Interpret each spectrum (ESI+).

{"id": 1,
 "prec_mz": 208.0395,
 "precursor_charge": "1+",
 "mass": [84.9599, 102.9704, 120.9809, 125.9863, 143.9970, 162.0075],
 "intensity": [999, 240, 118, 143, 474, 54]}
Reads as calcium adduct ion (CaC7H10N3O2+). Retention time: 73 s.

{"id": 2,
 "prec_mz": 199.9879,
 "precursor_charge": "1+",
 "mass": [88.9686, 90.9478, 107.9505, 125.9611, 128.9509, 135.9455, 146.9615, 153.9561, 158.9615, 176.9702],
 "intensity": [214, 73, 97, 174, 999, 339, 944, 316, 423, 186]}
Likely inorganic or metal-containing ion. Retention time: 80 s.

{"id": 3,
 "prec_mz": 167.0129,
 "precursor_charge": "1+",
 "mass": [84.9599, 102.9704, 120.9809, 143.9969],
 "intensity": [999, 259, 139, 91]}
Likely inorganic or metal-containing ion. Retention time: 74 s.

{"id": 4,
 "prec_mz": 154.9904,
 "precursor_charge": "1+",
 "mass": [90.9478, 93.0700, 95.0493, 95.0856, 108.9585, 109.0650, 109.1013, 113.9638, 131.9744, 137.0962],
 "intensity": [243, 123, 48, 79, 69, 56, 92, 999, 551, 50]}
Reads as iron adduct ion (FeC4H7N2O+). Retention time: 74 s.

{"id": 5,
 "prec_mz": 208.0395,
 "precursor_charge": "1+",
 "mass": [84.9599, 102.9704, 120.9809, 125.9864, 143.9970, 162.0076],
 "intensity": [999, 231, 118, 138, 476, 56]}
Reads as calcium adduct ion (CaC7H10N3O2+). Retention time: 78 s.

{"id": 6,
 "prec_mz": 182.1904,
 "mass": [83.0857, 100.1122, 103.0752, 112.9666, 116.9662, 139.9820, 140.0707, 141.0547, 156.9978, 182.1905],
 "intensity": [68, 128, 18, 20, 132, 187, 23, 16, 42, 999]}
Ion formula C12H24N+; adduct and structure open. Retention time: 76 s.

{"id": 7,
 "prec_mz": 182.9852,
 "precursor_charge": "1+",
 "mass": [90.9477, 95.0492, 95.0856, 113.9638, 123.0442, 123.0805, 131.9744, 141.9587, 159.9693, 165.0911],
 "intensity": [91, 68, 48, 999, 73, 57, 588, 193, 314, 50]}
Likely inorganic or metal-containing ion. This scan alone may not settle the call. Retention time: 73 s.

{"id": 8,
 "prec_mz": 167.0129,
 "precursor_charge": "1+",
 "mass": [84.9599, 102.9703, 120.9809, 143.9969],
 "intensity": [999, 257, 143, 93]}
Likely inorganic or metal-containing ion. Retention time: 79 s.

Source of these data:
Source given for the study: environmental samples
MS platform: Q Exactive
Material: aerosol filter extract
Dataset: IB Spray-Bio-DOM 2019 - Non-targted Metabolomics from Seaspray-Aerosol and River and Ocean DOM
